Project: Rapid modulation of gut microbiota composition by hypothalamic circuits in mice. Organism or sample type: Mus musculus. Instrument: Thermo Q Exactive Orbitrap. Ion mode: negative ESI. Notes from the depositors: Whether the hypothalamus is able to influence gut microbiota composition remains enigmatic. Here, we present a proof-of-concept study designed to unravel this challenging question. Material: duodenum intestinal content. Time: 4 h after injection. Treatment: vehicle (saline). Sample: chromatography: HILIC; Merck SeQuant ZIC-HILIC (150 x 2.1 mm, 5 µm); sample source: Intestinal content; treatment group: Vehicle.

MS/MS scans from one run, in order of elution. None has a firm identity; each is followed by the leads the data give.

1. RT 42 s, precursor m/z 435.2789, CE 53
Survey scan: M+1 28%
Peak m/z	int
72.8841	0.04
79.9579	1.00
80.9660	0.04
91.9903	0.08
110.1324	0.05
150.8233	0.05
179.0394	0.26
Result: Best ion formula, uncertain: C22H43O6S-. (p = 0.52).
Peaks:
80.9660 HO3S-
179.0394 C6H11O4S-

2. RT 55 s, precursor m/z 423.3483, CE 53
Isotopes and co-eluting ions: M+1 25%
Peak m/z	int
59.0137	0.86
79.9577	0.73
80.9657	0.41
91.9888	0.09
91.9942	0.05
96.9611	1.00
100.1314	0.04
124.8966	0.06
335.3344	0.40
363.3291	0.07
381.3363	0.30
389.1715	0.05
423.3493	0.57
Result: Best ion formula, uncertain: C26H47O4-.

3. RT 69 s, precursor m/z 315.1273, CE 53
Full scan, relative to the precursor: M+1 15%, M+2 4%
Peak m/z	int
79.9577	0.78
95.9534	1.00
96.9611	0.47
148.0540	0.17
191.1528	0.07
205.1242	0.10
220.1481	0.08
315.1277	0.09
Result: C15H23O5S-; most likely C15H24O5S as [M-H]-. No structure assigned. (p = 0.98).
Peaks:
96.9611 HO4S-
148.0540 C9H8O2-•
205.1242 C13H17O2-
315.1277 C15H23O5S- precursor

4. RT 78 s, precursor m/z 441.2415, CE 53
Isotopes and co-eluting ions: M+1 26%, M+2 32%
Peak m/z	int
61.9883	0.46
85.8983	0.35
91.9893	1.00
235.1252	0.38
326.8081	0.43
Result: Best ion formula, uncertain: C24H38ClO5-. This ion alone may not settle the call.

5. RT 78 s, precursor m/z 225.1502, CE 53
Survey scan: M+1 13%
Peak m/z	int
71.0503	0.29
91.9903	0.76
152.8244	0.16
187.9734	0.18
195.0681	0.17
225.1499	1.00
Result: Low-mass fragments fit 71.0503 C4H7O-. Ranked ion formulas (unconfirmed): C13H21O3-, score 0.39. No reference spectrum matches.

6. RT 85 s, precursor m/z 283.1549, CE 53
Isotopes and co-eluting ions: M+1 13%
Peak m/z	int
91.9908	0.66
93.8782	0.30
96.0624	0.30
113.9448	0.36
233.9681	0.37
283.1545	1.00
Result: Best ion formula, uncertain: C15H23O5-.

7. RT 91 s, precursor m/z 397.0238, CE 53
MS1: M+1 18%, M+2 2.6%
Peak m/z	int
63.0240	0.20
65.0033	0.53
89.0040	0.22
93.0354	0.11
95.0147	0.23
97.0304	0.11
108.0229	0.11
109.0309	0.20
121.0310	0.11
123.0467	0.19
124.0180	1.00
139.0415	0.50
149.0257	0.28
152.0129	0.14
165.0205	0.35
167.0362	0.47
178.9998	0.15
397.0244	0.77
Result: C16H13O10S-; most likely C16H14O10S as [M-H]-. No structure assigned.

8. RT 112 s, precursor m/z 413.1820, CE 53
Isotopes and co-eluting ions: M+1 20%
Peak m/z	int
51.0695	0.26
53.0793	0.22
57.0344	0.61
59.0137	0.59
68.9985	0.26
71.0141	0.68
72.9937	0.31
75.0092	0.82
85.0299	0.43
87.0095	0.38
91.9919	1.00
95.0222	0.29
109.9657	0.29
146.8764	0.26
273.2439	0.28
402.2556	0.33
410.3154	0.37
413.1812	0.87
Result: Best ion formula, uncertain: C20H29O9-. (p = 0.70).
Peaks:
57.0344 C3H5O-
59.0137 C2H3O2-
68.9985 C3HO2-
71.0141 C3H3O2-
72.9937 C2HO3-
75.0092 C2H3O3-
85.0299 C4H5O2-
87.0095 C3H3O3-
413.1812 C20H29O9- precursor

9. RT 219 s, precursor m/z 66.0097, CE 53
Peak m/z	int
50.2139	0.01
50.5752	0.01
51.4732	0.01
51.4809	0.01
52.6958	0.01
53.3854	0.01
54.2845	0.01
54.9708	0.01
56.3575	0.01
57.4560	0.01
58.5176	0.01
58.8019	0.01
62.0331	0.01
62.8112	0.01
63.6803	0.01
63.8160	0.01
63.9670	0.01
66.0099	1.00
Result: Reads as inorganic or metal-containing ion. (p = 0.65)

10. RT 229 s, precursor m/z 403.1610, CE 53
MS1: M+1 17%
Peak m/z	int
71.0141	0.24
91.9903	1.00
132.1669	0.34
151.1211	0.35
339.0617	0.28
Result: Best ion formula, uncertain: C18H27O10-. (p = 0.58).
Peaks:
71.0141 C3H3O2-

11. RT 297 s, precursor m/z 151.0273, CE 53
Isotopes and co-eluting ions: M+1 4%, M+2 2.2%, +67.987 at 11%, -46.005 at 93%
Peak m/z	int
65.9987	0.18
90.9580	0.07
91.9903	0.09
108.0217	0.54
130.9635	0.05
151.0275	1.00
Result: Mass differences fit HNCO to 108.0217. Ranked ion formulas (unconfirmed): C3H8N2O3P-, score 0.11. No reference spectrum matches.

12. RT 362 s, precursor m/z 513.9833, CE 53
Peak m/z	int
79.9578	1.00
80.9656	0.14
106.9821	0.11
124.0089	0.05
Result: Reads as inorganic or metal-containing ion. (p = 0.80) The spectrum may be mixed.

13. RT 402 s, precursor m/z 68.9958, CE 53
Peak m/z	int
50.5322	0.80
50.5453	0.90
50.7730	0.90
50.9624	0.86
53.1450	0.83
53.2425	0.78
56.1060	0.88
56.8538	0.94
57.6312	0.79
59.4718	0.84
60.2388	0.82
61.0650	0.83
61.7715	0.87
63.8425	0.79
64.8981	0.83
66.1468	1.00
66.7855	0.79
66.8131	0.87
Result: Reads as inorganic or metal-containing ion. (p = 0.65)

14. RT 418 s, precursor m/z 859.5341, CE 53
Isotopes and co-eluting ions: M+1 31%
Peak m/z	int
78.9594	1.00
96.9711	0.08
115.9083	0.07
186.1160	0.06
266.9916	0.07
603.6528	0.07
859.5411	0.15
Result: Best ion formula, uncertain: C45H80O13P-. (p = 0.60).
Peaks:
78.9594 O3P-
266.9916 C7H8O9P-
859.5411 C45H80O13P- precursor

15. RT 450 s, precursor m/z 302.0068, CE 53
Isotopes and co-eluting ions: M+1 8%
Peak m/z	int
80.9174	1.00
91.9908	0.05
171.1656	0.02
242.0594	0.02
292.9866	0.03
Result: Reads as inorganic or metal-containing ion. (p = 0.65)

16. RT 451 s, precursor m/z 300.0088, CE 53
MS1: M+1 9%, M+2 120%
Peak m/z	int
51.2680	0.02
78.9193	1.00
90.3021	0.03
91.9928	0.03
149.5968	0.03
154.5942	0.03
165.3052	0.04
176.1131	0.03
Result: Best ion formula, uncertain: C8H15BrNO6-. (p = 0.88).
Peaks:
78.9193 Br-

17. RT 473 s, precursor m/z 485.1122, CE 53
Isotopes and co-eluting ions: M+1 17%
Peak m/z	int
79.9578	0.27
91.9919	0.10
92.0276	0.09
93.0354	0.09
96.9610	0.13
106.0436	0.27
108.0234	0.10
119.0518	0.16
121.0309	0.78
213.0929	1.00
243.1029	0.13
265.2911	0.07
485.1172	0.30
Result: Ranked ion formulas (unconfirmed): C23H22FN4O3S2-, score 0.36. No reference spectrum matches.

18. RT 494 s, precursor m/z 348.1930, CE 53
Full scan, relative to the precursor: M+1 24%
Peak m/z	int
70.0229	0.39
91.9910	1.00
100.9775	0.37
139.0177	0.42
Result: Best ion formula, uncertain: C18H26N3O4-.

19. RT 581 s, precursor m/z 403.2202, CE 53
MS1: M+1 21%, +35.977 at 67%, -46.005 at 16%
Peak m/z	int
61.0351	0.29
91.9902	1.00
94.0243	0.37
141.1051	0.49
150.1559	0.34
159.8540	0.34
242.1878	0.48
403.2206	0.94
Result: Best ion formula, uncertain: C17H31N4O7-. This ion alone may not settle the call.

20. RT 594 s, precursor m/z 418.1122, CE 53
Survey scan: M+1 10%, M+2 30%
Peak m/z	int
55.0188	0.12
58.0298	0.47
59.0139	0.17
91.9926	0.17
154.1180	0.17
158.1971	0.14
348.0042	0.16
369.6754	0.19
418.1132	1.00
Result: Low-mass fragments fit 59.0139 C2H3O2-, 58.0298 C2H4NO-, 55.0188 C3H3O-. No confident formula. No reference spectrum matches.

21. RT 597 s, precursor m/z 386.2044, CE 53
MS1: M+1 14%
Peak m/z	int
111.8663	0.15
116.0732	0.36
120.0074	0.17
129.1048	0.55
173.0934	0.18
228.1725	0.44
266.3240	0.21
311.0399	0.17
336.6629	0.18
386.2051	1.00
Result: Best ion formula, uncertain: C16H28N5O6-.

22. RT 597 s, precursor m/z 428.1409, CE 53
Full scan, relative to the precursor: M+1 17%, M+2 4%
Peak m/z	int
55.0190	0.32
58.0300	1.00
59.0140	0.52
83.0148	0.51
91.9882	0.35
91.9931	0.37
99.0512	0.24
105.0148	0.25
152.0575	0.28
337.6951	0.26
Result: Best ion formula, uncertain: C15H26NO13-. (p = 0.75).
Peaks:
55.0190 C3H3O-
58.0300 C2H4NO-
59.0140 C2H3O2-
83.0148 C4H3O2-
152.0575 C4H10NO5-
Chance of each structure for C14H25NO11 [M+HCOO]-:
beta-Galf-(1->4)-GlcpNAc, CC(=O)NC1C(O)OC(CO)C(OC2OC(C(O)CO)C(O)C2O)C1O, p=22%
CC(=O)NC1C(OC(C(O)CO)C(O)C(O)C=O)OC(CO)C(O)C1O, p=7%
alpha-Galf-(1->3)-GlcpNAc, CC(=O)NC1C(O)OC(CO)C(O)C1OC1OC(C(O)CO)C(O)C1O, p=4%
something else, p=67%

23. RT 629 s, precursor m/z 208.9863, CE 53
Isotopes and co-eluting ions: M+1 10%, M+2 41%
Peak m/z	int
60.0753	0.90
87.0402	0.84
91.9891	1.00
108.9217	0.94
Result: Best ion formula, uncertain: C6H6ClO6-. This ion alone may not settle the call. Some main peaks are unassigned, so the spectrum may be mixed.

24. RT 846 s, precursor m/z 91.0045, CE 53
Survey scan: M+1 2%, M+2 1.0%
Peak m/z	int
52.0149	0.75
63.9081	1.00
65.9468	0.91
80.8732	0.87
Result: Reads as inorganic or metal-containing ion. (p = 0.65)

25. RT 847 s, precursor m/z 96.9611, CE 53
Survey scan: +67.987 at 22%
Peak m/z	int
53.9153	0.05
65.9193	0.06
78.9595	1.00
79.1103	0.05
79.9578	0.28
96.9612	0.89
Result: Reads as inorganic or metal-containing ion. (p = 0.65)
